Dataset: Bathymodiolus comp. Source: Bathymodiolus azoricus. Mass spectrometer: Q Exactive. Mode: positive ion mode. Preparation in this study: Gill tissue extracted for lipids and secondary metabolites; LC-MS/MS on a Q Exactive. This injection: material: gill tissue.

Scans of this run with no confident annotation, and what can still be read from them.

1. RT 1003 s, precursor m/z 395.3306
59.0500: 231 (C3H7O+) / 69.0706: 457 (C5H9+) / 87.0445: 101 / 104.1069: 56 / 109.1013: 99 (C8H13+) / 111.1171: 337 (C8H15+) / 184.0740: 80 / 261.0821: 77 / 377.3203: 89 (C28H41+ loss of H2O) / 395.3302: 999 (precursor).
Annotation: Ion formula probably C28H43O+. Estimated probability 0.90.
Ranked candidates for C28H44O2 [M+H-H2O]+: 25-hydroxyvitamin D2, C=C1CCC(O)CC1=CC=C1CCCC2(C)C1CCC2C(C)C=CC(C)C(C)(C)O 18%; C=C1CCC(O)CC1=CC=C1CCCC2(C)C(C(C)C=CCC(C)(C)O)CCC12C 8%; not listed 74%

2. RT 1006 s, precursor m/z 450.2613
81.0705: 192 (C6H9+) / 95.0861: 156 (C7H11+) / 104.1073: 338 (C5H14NO+) / 120.9665: 340 / 164.0088: 193 / 184.0733: 242 (C5H15NO4P+) / 227.0815: 355 / 286.2460: 481 / 309.2424: 999 (C19H33O3+) / 406.2069: 236.
Annotation: Ion formula probably C21H41NO7P+. Class: Glycerophospholipids. Estimated probability 0.78.

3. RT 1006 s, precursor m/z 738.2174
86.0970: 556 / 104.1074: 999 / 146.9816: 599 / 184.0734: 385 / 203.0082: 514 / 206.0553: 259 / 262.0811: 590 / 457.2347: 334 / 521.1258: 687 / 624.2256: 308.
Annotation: Small ions: 104.1074 C5H14NO+, 86.0970 C5H12N+. No formula scored well. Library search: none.

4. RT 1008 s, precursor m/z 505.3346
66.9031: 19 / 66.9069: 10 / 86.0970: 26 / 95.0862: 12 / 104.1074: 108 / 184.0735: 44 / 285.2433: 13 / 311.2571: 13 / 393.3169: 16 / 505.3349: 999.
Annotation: Small ions: 104.1074 C5H14NO+, 95.0862 C7H11+, 86.0970 C5H12N+. No formula scored well. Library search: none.

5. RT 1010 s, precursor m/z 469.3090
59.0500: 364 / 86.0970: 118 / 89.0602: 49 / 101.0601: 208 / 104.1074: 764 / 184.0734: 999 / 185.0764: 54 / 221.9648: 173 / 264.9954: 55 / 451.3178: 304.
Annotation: Small ions: 104.1074 C5H14NO+, 101.0601 C5H9O2+, 86.0970 C5H12N+. No formula scored well. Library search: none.

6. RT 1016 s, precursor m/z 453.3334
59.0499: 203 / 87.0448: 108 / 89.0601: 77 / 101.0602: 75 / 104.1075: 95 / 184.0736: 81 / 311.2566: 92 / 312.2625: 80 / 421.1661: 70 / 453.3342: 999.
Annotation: Small ions: 104.1075 C5H14NO+, 101.0602 C5H9O2+, 89.0601 C4H9O2+, 87.0448 C4H7O2+. No formula scored well. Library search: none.

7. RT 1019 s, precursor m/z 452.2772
59.0500: 309 (C3H7O+) / 71.0865: 126 (C5H11+) / 87.0448: 150 (C4H7O2+) / 95.0861: 115 (C7H11+) / 97.1022: 131 (C7H13+) / 99.0448: 217 (C5H7O2+) / 104.1072: 223 (C5H14NO+) / 184.0741: 152 (C5H15NO4P+) / 311.2578: 999 / 312.2621: 116.
Annotation: Composition C21H43NO7P+; not identified further. Class: Glycerophospholipids. Estimated probability 1.00.

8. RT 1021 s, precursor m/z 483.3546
57.0343: 66 (C3H5O+) / 59.0500: 999 (C3H7O+) / 66.9058: 93 / 89.0602: 78 (C4H9O2+) / 101.0600: 165 (C5H9O2+) / 104.1074: 157 / 117.0913: 188 (C6H13O2+) / 184.0735: 118 (C9H12O4+•) / 451.3176: 284 / 452.3248: 47.
Annotation: [M+H]+ of C24H50O9; probably PPG (8), CC(O)COC(C)COC(C)COC(C)COC(C)COC(C)COC(C)COC(C)CO or a near isomer. Class: Organooxygen compounds. Estimated probability 0.85.
Ranked candidates for C24H50O9 [M+H]+: PPG (8), CC(O)COC(C)COC(C)COC(C)COC(C)COC(C)COC(C)COC(C)CO 21%; CC(O)COC(C)COC(C)COC(C)COCC(C)OCC(C)OCC(C)OCC(C)O 12%; not listed 67%

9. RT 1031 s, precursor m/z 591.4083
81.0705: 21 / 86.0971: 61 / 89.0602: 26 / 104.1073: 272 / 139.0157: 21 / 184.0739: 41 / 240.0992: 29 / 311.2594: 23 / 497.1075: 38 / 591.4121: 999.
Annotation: Small ions: 104.1073 C5H14NO+, 89.0602 C4H9O2+, 86.0971 C5H12N+, 81.0705 C6H9+. No formula scored well. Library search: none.

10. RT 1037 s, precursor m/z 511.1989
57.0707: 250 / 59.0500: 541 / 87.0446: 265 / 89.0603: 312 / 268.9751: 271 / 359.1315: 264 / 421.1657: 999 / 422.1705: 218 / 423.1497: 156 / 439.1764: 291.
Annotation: Small ions: 89.0603 C4H9O2+, 87.0446 C4H7O2+. No formula scored well. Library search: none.

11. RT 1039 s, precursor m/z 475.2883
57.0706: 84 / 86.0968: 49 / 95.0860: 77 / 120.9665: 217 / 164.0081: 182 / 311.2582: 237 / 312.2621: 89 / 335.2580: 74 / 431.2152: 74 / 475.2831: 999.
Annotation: Small ions: 95.0860 C7H11+, 86.0968 C5H12N+, 57.0706 C4H9+. No formula scored well. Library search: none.

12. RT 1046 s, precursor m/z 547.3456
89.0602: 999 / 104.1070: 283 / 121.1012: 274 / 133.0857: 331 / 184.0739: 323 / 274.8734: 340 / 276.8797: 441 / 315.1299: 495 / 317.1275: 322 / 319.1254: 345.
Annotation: Small ions: 121.1012 C9H13+, 104.1070 C5H14NO+, 89.0602 C4H9O2+. No formula scored well. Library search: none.

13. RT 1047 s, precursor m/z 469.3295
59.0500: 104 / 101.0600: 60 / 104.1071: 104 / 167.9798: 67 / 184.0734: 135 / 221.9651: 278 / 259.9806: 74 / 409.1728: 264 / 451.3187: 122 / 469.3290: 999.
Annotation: Small ions: 104.1071 C5H14NO+, 101.0600 C5H9O2+. No formula scored well. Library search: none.

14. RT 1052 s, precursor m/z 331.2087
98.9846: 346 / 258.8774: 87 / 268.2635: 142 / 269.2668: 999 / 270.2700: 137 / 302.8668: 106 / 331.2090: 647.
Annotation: Composition C15H32NaO6+; not identified further. Another ion of the same compound would help confirm this. Much of the strong signal is not assigned to this ion.

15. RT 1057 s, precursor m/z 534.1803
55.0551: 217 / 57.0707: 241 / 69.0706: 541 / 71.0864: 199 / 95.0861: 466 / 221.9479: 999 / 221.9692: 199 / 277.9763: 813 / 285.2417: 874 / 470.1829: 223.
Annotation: Small ions: 95.0861 C7H11+, 69.0706 C5H9+. No formula scored well. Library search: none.

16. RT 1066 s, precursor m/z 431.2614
95.0860: 43 (C7H11+) / 97.1018: 42 (C7H13+) / 98.9846: 151 / 120.9663: 189 / 194.9885: 53 / 213.0010: 326 / 311.2581: 348 (C19H35O3+) / 312.2604: 50 / 375.1786: 45 / 431.2621: 999 (precursor).
Annotation: Ion formula probably C20H40NaO8+. Another ion of the same compound would help confirm this. Estimated probability 0.71.

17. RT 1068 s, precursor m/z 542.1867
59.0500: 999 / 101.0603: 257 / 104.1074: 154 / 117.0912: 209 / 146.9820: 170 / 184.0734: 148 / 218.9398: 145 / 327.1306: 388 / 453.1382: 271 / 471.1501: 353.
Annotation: Small ions: 117.0912 C6H13O2+, 104.1074 C5H14NO+, 101.0603 C5H9O2+. No formula scored well. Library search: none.

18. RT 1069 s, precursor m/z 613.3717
57.0707: 81 (C4H9+) / 59.0499: 96 (C3H7O+) / 71.0862: 112 (C5H11+) / 81.0705: 38 (C6H9+) / 83.0861: 37 (C6H11+) / 89.0604: 137 / 95.0861: 41 (C7H11+) / 311.2582: 248 (C19H35O3+) / 312.2632: 97 / 613.3719: 999 (precursor).
Annotation: Ion formula probably C34H54NaO8+. A better scan would help confirm this. Estimated probability 0.56.

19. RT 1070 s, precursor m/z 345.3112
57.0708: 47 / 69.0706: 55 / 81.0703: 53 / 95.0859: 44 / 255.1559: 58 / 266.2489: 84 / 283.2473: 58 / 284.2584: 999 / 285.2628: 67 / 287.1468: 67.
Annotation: Small ions: 81.0703 C6H9+, 69.0706 C5H9+. Ranked ion formulas (unconfirmed): C19H41N2O3+ (57% of fragment height). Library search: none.

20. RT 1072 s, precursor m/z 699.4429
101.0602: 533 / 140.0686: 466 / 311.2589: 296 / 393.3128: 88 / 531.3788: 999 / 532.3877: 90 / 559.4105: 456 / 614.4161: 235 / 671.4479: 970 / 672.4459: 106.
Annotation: Small ions: 101.0602 C5H9O2+. No formula scored well. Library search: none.

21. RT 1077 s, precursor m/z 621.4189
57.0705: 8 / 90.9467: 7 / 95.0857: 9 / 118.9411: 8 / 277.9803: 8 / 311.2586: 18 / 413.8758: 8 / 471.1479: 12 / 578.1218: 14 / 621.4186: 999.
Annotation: Composition C30H62NaO11+; not identified further. Another ion of the same compound would help confirm this.

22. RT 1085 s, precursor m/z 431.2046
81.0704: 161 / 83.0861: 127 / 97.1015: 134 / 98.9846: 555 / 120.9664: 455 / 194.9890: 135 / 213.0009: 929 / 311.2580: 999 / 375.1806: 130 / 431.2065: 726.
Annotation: Small ions: 97.1015 C7H13+, 83.0861 C6H11+, 81.0704 C6H9+. No formula scored well. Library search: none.

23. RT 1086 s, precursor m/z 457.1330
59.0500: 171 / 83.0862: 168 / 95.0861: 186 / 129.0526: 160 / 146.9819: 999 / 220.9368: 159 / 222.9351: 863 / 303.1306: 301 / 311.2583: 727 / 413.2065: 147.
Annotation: Small ions: 95.0861 C7H11+, 83.0862 C6H11+. No formula scored well. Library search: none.

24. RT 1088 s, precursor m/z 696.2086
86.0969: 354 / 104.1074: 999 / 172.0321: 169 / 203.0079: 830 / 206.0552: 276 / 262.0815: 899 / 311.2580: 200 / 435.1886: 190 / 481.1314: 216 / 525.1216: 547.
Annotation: Small ions: 104.1074 C5H14NO+, 86.0969 C5H12N+. Ranked ion formulas (unconfirmed): C22H44NNaO20P+ (94% of fragment height). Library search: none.

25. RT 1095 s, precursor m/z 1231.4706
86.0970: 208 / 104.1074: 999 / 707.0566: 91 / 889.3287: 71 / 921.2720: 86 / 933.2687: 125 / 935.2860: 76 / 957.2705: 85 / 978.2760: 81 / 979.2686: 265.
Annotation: Small ions: 104.1074 C5H14NO+, 86.0970 C5H12N+. No formula scored well. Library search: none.

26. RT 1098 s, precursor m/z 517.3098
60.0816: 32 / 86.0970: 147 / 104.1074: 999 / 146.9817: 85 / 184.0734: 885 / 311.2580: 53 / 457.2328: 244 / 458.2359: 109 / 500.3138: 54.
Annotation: Small ions: 104.1074 C5H14NO+, 86.0970 C5H12N+. No formula scored well. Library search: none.

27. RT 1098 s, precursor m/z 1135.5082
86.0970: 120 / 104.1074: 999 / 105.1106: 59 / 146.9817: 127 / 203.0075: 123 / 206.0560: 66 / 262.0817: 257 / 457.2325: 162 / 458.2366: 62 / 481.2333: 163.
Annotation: Small ions: 104.1074 C5H14NO+, 86.0970 C5H12N+. No formula scored well. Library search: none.

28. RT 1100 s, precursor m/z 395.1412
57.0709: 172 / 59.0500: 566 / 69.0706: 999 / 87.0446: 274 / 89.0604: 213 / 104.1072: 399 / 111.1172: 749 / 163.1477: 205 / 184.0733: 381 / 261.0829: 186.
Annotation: Small ions: 111.1172 C8H15+, 104.1072 C5H14NO+, 89.0604 C4H9O2+, 87.0446 C4H7O2+, 69.0706 C5H9+. No formula scored well. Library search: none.

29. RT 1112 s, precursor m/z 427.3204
81.0703: 54 (C6H9+) / 95.0860: 62 (C7H11+) / 109.1015: 80 (C8H13+) / 123.1170: 58 (C9H15+) / 285.2432: 114 (C17H33O3+) / 286.2457: 125 / 287.2003: 372 (C19H27O2+) / 289.1797: 169 (C18H25O3+) / 409.3100: 88 (C28H41O2+ loss of H2O) / 427.3207: 999 (precursor).
Annotation: Ion C28H43O3+, likely [M+H]+ of C28H42O3; structure open. Estimated probability 0.89.
Ranked candidates for C28H42O3 [M+H]+: CC1(C)CCCC2(C)C1CCC1(C)C3CCC4(C)CCC(C(=O)O)CC4C3=CC(=O)C12 12%; CC12CCC(C=O)CC1C1=CC(=O)C3C(C)(CCC4C(C)(C)C(O)CCC43C)C1CC2 8%; not listed 80%

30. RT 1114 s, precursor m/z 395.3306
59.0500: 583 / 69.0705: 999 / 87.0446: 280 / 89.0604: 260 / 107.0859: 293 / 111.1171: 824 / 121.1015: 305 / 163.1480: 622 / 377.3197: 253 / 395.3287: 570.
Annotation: Small ions: 163.1480 C12H19+, 121.1015 C9H13+, 111.1171 C8H15+, 107.0859 C8H11+, 89.0604 C4H9O2+, 87.0446 C4H7O2+, 69.0705 C5H9+. No formula scored well. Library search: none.

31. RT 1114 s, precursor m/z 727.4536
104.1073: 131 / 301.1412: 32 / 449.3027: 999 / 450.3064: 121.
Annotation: Small ions: 104.1073 C5H14NO+. Ranked ion formulas (unconfirmed): C41H63N2O9+ (100% of fragment height). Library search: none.

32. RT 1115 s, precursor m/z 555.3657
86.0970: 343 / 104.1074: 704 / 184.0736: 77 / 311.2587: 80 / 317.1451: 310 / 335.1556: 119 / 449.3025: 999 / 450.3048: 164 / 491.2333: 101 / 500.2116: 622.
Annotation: Small ions: 104.1074 C5H14NO+, 86.0970 C5H12N+. No formula scored well. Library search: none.

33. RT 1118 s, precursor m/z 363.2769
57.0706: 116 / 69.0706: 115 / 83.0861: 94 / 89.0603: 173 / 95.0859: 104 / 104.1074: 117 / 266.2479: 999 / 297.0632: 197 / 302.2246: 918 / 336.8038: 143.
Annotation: Small ions: 104.1074 C5H14NO+, 95.0859 C7H11+, 89.0603 C4H9O2+, 83.0861 C6H11+, 69.0706 C5H9+, 57.0706 C4H9+. No formula scored well. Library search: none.

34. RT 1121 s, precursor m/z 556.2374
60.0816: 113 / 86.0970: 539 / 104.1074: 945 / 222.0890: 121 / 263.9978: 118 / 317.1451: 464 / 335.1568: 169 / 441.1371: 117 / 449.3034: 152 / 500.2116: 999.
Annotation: Small ions: 104.1074 C5H14NO+, 86.0970 C5H12N+. No formula scored well. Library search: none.
